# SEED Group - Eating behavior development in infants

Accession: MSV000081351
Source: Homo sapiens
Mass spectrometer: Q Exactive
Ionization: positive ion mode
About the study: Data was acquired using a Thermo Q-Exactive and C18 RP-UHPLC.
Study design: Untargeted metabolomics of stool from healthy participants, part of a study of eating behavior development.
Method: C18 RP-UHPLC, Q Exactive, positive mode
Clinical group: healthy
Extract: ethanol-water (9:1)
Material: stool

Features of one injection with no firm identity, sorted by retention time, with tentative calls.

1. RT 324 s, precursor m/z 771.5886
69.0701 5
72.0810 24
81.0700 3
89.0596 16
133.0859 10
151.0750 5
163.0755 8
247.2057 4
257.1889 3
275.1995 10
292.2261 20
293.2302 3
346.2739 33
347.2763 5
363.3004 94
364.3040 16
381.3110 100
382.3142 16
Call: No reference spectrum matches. Formula: undetermined. Fragments with one fitting formula: 89.0596 C4H9O2+, 72.0810 C4H10N+. Commonly read as 89.0596 (polyethylene glycol unit), though other structures fit.

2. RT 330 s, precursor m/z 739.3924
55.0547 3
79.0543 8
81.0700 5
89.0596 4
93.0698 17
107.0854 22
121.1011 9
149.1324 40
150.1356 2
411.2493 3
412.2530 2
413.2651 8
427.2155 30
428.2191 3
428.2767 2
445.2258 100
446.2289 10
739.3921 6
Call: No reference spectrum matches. Formula: undetermined. Fragments with one fitting formula: 149.1324 C11H17+, 107.0854 C8H11+, 93.0698 C7H9+, 79.0543 C6H7+.

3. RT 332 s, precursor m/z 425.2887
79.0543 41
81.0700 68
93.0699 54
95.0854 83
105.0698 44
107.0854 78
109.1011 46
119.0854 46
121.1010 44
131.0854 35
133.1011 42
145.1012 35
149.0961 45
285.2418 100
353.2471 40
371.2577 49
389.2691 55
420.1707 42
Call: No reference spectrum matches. Formula: undetermined. Precursor loses 2 H2O to 389.2691, 3 H2O to 371.2577. Fragments with one fitting formula: 149.0961 C10H13O+, 119.0854 C9H11+, 109.1011 C8H13+, 107.0854 C8H11+, 105.0698 C8H9+, 95.0854 C7H11+, 93.0699 C7H9+, 81.0700 C6H9+.

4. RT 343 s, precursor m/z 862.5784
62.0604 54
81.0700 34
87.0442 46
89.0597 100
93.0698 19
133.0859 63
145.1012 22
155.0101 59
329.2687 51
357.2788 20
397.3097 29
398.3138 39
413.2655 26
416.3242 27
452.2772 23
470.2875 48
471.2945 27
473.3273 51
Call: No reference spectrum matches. Formula: undetermined. Fragments with one fitting formula: 145.1012 C11H13+, 93.0698 C7H9+, 89.0597 C4H9O2+, 87.0442 C4H7O2+, 81.0700 C6H9+, 62.0604 C2H8NO+. Commonly read as 89.0597 (polyethylene glycol unit), though other structures fit.

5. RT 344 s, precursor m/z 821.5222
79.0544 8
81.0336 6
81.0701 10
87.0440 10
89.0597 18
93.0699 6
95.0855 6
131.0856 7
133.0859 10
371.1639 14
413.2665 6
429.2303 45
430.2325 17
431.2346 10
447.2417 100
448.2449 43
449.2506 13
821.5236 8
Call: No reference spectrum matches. Formula: undetermined. Fragments with one fitting formula: 131.0856 C10H11+, 95.0855 C7H11+, 93.0699 C7H9+, 89.0597 C4H9O2+, 87.0440 C4H7O2+, 81.0701 C6H9+, 81.0336 C5H5O+, 79.0544 C6H7+. Commonly read as 89.0597 (polyethylene glycol unit), though other structures fit.

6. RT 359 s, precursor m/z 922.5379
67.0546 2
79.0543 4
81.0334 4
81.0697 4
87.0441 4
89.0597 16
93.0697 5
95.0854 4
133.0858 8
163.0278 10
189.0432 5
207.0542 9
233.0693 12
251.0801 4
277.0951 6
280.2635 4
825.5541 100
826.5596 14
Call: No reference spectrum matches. Formula: undetermined. Fragments with one fitting formula: 89.0597 C4H9O2+. Commonly read as 89.0597 (polyethylene glycol unit), though other structures fit.

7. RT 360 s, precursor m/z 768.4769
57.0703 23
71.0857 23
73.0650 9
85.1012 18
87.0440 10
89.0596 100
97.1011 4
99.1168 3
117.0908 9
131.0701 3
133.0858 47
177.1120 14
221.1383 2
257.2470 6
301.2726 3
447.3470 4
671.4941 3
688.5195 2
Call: Fragment formulas: 177.1120 C8H17O4+, 89.0596 C4H9O2+, 87.0440 C4H7O2+, 85.1012 C6H13+, 71.0857 C5H11+, 57.0703 C4H9+. Tentative composition C34H74NO15S+. (p = 0.58).
Chance of each structure for C34H70O15S [M+NH4]+: CCCCCCCCCCCCOCCOCCOCCOCCOCCOCCOCCOCCOCCOCCOCCOS(=O)(=O)O (0.49); not listed (0.51)

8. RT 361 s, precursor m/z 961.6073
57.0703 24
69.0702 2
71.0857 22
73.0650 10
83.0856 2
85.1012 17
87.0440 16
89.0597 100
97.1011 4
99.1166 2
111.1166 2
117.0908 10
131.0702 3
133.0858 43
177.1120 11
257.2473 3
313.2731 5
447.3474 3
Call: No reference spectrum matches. Formula: undetermined. Fragments with one fitting formula: 117.0908 C6H13O2+, 89.0597 C4H9O2+, 87.0440 C4H7O2+, 85.1012 C6H13+, 73.0650 C4H9O+, 71.0857 C5H11+, 57.0703 C4H9+. Commonly read as 89.0597 (polyethylene glycol unit), though other structures fit.

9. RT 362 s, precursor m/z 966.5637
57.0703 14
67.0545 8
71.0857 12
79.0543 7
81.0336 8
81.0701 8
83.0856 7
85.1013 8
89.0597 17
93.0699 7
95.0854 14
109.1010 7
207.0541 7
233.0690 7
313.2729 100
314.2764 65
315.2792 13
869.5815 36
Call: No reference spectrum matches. Formula: undetermined. Fragments with one fitting formula: 95.0854 C7H11+, 89.0597 C4H9O2+, 85.1013 C6H13+, 81.0701 C6H9+, 81.0336 C5H5O+, 71.0857 C5H11+, 67.0545 C5H7+, 57.0703 C4H9+. Commonly read as 89.0597 (polyethylene glycol unit), though other structures fit.

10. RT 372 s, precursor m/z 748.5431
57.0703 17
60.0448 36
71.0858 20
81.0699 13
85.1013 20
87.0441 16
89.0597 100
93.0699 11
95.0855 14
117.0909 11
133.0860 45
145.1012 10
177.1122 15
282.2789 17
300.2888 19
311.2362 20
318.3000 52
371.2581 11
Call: Tentative composition C36H78NO14+. This scan alone may not settle the call. (p = 0.74)

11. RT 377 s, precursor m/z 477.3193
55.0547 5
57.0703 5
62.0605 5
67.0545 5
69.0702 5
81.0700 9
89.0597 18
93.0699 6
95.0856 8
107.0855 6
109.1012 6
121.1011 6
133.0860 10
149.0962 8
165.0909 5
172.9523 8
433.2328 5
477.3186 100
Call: Fragment formulas: 149.0962 C10H13O+, 109.1012 C8H13+, 107.0855 C8H11+, 95.0856 C7H11+, 93.0699 C7H9+, 81.0700 C6H9+. Tentative composition C28H45O6+. (p = 0.53)

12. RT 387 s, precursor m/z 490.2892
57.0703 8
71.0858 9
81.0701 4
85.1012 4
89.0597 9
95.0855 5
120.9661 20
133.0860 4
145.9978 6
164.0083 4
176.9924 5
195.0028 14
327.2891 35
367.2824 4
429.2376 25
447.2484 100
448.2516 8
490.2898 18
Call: Fragments: 447.2484 C20H41NaO7P+, 429.2376 C20H39NaO6P+, 327.2891 C20H39O3+, 195.0028 C3H9NaO6P+. A weak lead: LPE 17:0, C22H46NO7P, [M+Na]+. (p = 0.93)

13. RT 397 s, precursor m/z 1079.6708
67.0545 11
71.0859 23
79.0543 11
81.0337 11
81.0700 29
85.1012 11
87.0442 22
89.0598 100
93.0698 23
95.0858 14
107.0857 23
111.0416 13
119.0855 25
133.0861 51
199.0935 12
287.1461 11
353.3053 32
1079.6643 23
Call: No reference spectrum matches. Formula: undetermined. Fragments with one fitting formula: 119.0855 C9H11+, 107.0857 C8H11+, 95.0858 C7H11+, 93.0698 C7H9+, 89.0598 C4H9O2+, 87.0442 C4H7O2+, 81.0700 C6H9+, 71.0859 C5H11+. Commonly read as 89.0598 (polyethylene glycol unit), though other structures fit.

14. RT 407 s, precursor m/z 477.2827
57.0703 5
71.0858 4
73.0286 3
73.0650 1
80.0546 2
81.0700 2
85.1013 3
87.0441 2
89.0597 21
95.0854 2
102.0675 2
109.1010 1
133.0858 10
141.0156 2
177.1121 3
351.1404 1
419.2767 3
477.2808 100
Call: Peaks explained: 419.2767 C23H40NaO5+, 71.0858 C5H11+, 57.0703 C4H9+. Tentative composition C25H42NaO7+. (p = 0.77)

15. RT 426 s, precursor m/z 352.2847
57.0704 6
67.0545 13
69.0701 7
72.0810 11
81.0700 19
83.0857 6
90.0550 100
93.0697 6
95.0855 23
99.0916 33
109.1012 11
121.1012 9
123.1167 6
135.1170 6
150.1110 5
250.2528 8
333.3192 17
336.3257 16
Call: Main product ions: 95.0855 C7H11+, 90.0550 C3H8NO2+, 81.0700 C6H9+. A weak lead: FA 18:2 amide of alanine, C21H37NO3, [M+H]+. (p = 0.61)

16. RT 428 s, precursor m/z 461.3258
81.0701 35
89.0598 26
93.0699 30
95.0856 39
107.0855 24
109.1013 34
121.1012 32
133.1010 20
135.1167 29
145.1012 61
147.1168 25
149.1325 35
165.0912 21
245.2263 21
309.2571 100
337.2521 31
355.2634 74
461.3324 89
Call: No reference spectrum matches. Formula: undetermined. Fragments with one fitting formula: 149.1325 C11H17+, 145.1012 C11H13+, 135.1167 C10H15+, 109.1013 C8H13+, 95.0856 C7H11+, 93.0699 C7H9+, 89.0598 C4H9O2+, 81.0701 C6H9+. Commonly read as 89.0598 (polyethylene glycol unit), though other structures fit.

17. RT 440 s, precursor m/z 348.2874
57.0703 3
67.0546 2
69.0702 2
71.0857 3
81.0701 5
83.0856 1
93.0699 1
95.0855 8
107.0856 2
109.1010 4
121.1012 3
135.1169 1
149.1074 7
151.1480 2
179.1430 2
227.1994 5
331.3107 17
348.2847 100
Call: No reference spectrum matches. Formula: undetermined. Fragments with one fitting formula: 151.1480 C11H19+, 109.1010 C8H13+, 107.0856 C8H11+, 95.0855 C7H11+, 81.0701 C6H9+, 71.0857 C5H11+, 67.0546 C5H7+, 57.0703 C4H9+.

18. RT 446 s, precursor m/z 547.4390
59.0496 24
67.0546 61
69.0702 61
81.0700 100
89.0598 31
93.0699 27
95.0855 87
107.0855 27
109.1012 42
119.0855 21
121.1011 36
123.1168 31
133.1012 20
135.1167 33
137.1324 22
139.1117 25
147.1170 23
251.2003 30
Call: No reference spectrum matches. Formula: undetermined. Fragments with one fitting formula: 135.1167 C10H15+, 123.1168 C9H15+, 109.1012 C8H13+, 95.0855 C7H11+, 89.0598 C4H9O2+, 81.0700 C6H9+, 69.0702 C5H9+, 67.0546 C5H7+. Commonly read as 89.0598 (polyethylene glycol unit), though other structures fit.

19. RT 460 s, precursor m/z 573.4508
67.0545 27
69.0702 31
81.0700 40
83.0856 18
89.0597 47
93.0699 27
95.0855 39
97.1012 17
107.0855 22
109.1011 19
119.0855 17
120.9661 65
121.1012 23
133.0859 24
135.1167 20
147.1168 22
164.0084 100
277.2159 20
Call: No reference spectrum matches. Formula: undetermined. Fragments with one fitting formula: 147.1168 C11H15+, 107.0855 C8H11+, 95.0855 C7H11+, 93.0699 C7H9+, 89.0597 C4H9O2+, 81.0700 C6H9+, 69.0702 C5H9+, 67.0545 C5H7+. Commonly read as 89.0597 (polyethylene glycol unit), though other structures fit.

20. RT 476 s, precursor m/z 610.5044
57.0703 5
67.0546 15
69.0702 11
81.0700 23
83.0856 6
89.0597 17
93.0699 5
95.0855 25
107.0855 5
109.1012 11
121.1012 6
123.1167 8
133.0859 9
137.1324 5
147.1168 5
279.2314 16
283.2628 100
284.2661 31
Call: Fragment formulas: 283.2628 C18H35O2+, 279.2314 C18H31O2+, 95.0855 C7H11+, 81.0700 C6H9+, 69.0702 C5H9+, 67.0546 C5H7+. Likely formula C36H64O6 ([M+NH4]+, ion C36H68NO6+). (p = 0.81)

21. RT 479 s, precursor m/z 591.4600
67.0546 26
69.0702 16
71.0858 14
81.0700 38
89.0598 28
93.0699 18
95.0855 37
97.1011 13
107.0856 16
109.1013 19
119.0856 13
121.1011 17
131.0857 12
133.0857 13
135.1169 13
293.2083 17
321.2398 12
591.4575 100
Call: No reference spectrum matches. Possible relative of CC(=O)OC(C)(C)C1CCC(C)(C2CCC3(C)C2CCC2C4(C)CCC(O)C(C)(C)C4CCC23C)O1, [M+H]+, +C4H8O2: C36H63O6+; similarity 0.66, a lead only. Formula: undetermined. Fragments with one fitting formula: 109.1013 C8H13+, 107.0856 C8H11+, 95.0855 C7H11+, 93.0699 C7H9+, 89.0598 C4H9O2+, 81.0700 C6H9+, 69.0702 C5H9+, 67.0546 C5H7+. Commonly read as 89.0598 (polyethylene glycol unit), though other structures fit.

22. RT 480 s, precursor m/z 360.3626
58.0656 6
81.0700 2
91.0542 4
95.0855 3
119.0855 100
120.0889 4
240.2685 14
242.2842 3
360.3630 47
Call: Main product ions: 240.2685 C16H34N+, 119.0855 C9H11+, 58.0656 C3H8N+. Tentatively (4-ethylphenyl)methyl-dimethyl-tetradecylazanium, CCCCCCCCCCCCCC[N+](C)(C)Cc1ccc(CC)cc1 or a related isomer (C25H46N, [M]+). (p = 0.52).
Chance of each structure for C25H46N [M]+: (4-ethylphenyl)methyl-dimethyl-tetradecylazanium, CCCCCCCCCCCCCC[N+](C)(C)Cc1ccc(CC)cc1 (0.48); not listed (0.52)

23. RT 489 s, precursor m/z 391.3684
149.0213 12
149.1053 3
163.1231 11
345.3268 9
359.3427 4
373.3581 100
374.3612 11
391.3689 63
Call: Fragment formulas: 373.3581 C25H45N2+, 163.1231 C10H15N2+. Tentative composition C25H47N2O+. (p = 0.80)

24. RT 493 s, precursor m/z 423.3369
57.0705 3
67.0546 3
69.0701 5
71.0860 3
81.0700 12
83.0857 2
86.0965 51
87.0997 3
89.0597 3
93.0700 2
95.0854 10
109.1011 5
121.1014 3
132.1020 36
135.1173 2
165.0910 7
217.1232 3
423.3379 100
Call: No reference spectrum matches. Formula: undetermined. Fragments with one fitting formula: 132.1020 C6H14NO2+, 109.1011 C8H13+, 95.0854 C7H11+, 89.0597 C4H9O2+, 86.0965 C5H12N+, 81.0700 C6H9+, 69.0701 C5H9+, 67.0546 C5H7+. Commonly read as 86.0965 (leucine or isoleucine immonium), though other structures fit.

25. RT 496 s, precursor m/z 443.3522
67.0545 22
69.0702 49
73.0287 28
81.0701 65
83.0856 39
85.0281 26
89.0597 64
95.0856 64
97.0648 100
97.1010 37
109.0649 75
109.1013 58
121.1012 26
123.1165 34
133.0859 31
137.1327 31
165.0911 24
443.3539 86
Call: Likely formula C29H46O3 ([M+H]+, ion C29H47O3+). This scan alone may not settle the call. (p = 0.82).
Chance of each structure for C29H46O3 [M+H]+: C=CC(CCC(C)C1CCC2C3CCC4=CC(=O)CCC4(C)C3CCC12C)(OO)C(C)C (0.23); CC12CCC(=O)C=C1CCC1C2CCC2(C)C(CCCCCCCCCC(=O)O)CCC12 (0.03); Testosterone decanoate, CCCCCCCCCC(=O)OC1CCC2C3CCC4=CC(=O)CCC4(C)C3CCC12C (0.03); CCC(CCC(C)C1CCC2C3CCC4=CC(=O)CCC4(C)C3CCC12C)C(C)C(=O)O (0.03); not listed (0.68)
